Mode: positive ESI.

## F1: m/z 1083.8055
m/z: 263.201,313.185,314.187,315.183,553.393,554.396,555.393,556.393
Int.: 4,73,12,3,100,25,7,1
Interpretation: Ion formula probably C60H116NaO10S2+. Another ion of the same compound would help confirm this. Much of the strong signal is not assigned to this ion. Retention time: 6.0 min.

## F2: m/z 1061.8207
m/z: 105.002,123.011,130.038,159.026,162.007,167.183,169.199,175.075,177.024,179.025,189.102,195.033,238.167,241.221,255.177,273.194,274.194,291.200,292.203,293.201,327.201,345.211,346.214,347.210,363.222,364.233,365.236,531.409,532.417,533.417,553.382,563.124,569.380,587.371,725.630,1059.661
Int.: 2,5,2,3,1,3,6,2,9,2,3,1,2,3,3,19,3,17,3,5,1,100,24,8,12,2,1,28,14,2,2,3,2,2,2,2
annotation: -,C3H7O3S+,-,-,-,-,-,-,C6H9O4S+,-,-,-,-,-,-,-,-,C15H31O3S+,-,C15H33OS2+,-,-,-,-,-,-,-,-,-,-,-,-,-,-,-,-
Interpretation: Ion formula probably C60H117O10S2+. Another ion of the same compound would help confirm this. Retention time: 6.0 min.

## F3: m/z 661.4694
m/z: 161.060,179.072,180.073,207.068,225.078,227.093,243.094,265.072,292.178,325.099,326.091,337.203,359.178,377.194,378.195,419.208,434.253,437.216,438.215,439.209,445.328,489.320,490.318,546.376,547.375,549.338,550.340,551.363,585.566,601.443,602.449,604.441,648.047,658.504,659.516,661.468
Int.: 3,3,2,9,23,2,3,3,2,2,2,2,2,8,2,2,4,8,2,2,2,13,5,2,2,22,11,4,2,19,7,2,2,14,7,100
annotation: C10H9O2+,C10H11O3+,-,C11H11O4+,C11H13O5+,-,-,-,-,-,-,-,-,C19H30NaO6+,-,C21H32NaO7+,-,C21H34NaO8+,-,-,-,C27H46NaO6+ (loss of C10H20O2),-,-,-,C29H50NaO8+ (loss of C8H16),-,-,-,C35H62NaO6+ (loss of C2H4O2),-,-,-,-,-,C37H66NaO8+ precursor
Interpretation: Ion C37H66NaO8+, likely [M+Na]+ of C37H66O8; structure open. This scan alone may not settle the call. Retention time: 6.4 min.

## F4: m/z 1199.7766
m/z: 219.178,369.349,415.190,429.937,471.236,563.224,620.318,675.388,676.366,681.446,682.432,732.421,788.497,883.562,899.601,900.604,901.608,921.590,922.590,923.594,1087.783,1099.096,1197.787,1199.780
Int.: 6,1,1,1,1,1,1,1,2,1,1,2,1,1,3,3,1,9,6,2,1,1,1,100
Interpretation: [M+Na]+ of C73H108O12; best candidate, uncertain: Antioxidant 1010, CC(C)(C)c1cc(CCC(=O)OCC(COC(=O)CCc2cc(C(C)(C)C)c(O)c(C(C)(C)C)c2)(COC(=O)CCc2cc(C(C)(C)C)c(O)c(C(C)(C)C)c2)COC(=O)CCc2cc(C(C)(C)C)c(O)c(C(C)(C)C)c2)cc(C(C)(C)C)c1O. Retention time: 6.4 min.

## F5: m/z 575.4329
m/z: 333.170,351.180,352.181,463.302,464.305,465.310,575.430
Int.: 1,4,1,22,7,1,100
annotation: -,C17H28NaO6+,-,C25H44NaO6+ (loss of C8H16),-,-,C33H60NaO6+ precursor
Interpretation: Ion C33H60NaO6+, likely [M+Na]+ of C33H60O6; structure open. Retention time: 6.5 min.
Ranked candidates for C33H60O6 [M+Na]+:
30% tris(2-ethylhexyl) cyclohexane-1,2,4-tricarboxylate, CCCCC(CC)COC(=O)C1CCC(C(=O)OCC(CC)CCCC)C(C(=O)OCC(CC)CCCC)C1
10% tris(2-ethylhexyl) cyclohexane-1,3,5-tricarboxylate, CCCCC(CC)COC(=O)C1CC(C(=O)OCC(CC)CCCC)CC(C(=O)OCC(CC)CCCC)C1
4% tris(2-ethylhexyl) cyclohexane-1,2,3-tricarboxylate, CCCCC(CC)COC(=O)C1CCCC(C(=O)OCC(CC)CCCC)C1C(=O)OCC(CC)CCCC
3% tris(6-methylheptyl) cyclohexane-1,2,4-tricarboxylate, CC(C)CCCCCOC(=O)C1CCC(C(=O)OCCCCCC(C)C)C(C(=O)OCCCCCC(C)C)C1
53% not listed

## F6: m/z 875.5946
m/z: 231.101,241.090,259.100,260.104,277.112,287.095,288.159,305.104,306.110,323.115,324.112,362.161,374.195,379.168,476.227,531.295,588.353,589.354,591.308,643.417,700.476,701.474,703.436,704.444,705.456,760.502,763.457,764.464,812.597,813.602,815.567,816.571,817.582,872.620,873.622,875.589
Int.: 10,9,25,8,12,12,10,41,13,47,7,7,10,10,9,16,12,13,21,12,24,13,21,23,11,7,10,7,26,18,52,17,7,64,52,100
annotation: -,C8H17O8+,C15H15O4+,-,-,C16H15O5+,-,-,-,-,-,-,-,-,-,C28H44NaO8+,-,C28H54NaO11+,-,C36H60NaO8+,-,-,C38H64NaO10+ (loss of C10H20O2),-,-,-,C40H68NaO12+ (loss of C8H16),-,-,-,C46H80NaO10+ (loss of C2H4O2),-,-,-,-,C48H84NaO12+ precursor
Interpretation: Ion formula probably C48H84NaO12+. Retention time: 6.7 min.

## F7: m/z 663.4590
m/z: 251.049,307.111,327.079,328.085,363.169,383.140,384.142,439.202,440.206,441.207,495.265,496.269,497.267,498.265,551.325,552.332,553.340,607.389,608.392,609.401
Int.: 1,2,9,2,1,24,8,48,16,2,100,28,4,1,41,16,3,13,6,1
annotation: -,-,-,-,-,C22H24O4P+,-,C26H32O4P+,-,-,C30H40O4P+ (loss of C12H24),-,-,-,C34H48O4P+ (loss of C8H16),-,-,C38H56O4P+ (loss of C4H8),-,-
Interpretation: [M+H]+ of C42H63O4P, probably Tris(2,4-di-tert-butylphenyl)phosphate, CC(C)(C)c1ccc(OP(=O)(Oc2ccc(C(C)(C)C)cc2C(C)(C)C)Oc2ccc(C(C)(C)C)cc2C(C)(C)C)c(C(C)(C)C)c1. Class: Organic phosphoric acids and derivatives. Retention time: 7.4 min.
Ranked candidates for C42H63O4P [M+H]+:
84% Tris(2,4-di-tert-butylphenyl)phosphate, CC(C)(C)c1ccc(OP(=O)(Oc2ccc(C(C)(C)C)cc2C(C)(C)C)Oc2ccc(C(C)(C)C)cc2C(C)(C)C)c(C(C)(C)C)c1
16% not listed

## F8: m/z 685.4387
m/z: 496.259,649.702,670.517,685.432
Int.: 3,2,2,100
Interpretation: Composition C42H63NaO4P+; not identified further. Another ion of the same compound would help confirm this. Retention time: 7.7 min.

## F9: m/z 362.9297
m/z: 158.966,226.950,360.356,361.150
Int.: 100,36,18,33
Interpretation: Reads as inorganic or metal-containing ion. This scan alone may not settle the call. Retention time: 8.6 min.

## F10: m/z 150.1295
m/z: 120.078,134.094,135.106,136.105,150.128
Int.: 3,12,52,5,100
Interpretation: Ion formula probably C10H16N+. This scan alone may not settle the call. Retention time: 9.4 min.

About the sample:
Instrument: micrOTOF-Q II
Run type: blank
Title: Tomato Plant 3D Swabs with controls
Tags: plants, microbiome, soil
Accession: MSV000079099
